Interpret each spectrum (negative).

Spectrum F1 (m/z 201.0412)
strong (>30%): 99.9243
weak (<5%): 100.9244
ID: Reads as inorganic or metal-containing ion. The spectrum may be mixed. Eluted at 0.6 min. Energy setting: 40.

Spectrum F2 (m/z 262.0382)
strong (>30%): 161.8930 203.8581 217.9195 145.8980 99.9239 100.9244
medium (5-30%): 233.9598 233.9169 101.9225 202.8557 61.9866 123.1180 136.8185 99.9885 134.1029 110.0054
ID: Reads as inorganic or metal-containing ion. Eluted at 0.6 min. Energy setting: 40.

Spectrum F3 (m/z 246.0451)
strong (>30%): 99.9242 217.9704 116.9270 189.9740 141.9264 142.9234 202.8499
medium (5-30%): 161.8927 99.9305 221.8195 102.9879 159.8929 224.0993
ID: Reads as inorganic or metal-containing ion. Eluted at 0.7 min. Energy setting: 40.

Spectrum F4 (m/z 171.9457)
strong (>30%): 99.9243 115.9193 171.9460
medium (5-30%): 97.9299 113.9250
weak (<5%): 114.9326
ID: Reads as inorganic or metal-containing ion. Eluted at 0.7 min. Energy setting: 40.

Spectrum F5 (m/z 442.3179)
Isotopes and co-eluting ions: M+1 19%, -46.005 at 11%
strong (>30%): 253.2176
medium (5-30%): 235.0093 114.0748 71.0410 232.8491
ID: Best ion formula, uncertain: C24H44NO6-. Likely class: Fatty Acyls. Eluted at 1.0 min. Energy setting: 40.
Peaks:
  m/z 253.2176 C16H29O2-

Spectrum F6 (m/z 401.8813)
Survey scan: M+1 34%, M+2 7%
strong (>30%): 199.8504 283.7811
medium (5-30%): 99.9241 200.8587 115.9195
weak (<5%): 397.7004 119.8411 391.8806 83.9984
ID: Reads as inorganic or metal-containing ion. Eluted at 1.1 min. Energy setting: 40.

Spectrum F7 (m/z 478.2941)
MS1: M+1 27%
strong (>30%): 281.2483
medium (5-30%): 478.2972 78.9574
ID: Likely the lipid LPE 18:1 (C23H46NO7P, [M-H]-). Eluted at 1.3 min. Energy setting: 40.
Peaks:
  m/z 478.2972 C23H45NO7P- precursor
  m/z 281.2483 C18H33O2-

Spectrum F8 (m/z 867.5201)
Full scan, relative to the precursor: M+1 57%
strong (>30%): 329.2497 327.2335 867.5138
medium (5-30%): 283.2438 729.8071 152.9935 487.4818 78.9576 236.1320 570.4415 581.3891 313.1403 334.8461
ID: Ion formula C50H76O10P-; adduct and structure open. Eluted at 3.9 min. Energy setting: 40.

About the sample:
Organism or sample type: Mus musculus
MS platform: Thermo Q Exactive Plus Orbitrap
Method: negative ion mode, reversed phase C18
Material: heart
Genotype: Fgf21 floxed control (wild type)
Treatment: transverse aortic constriction
Time: 3 days post-surgery
Sample: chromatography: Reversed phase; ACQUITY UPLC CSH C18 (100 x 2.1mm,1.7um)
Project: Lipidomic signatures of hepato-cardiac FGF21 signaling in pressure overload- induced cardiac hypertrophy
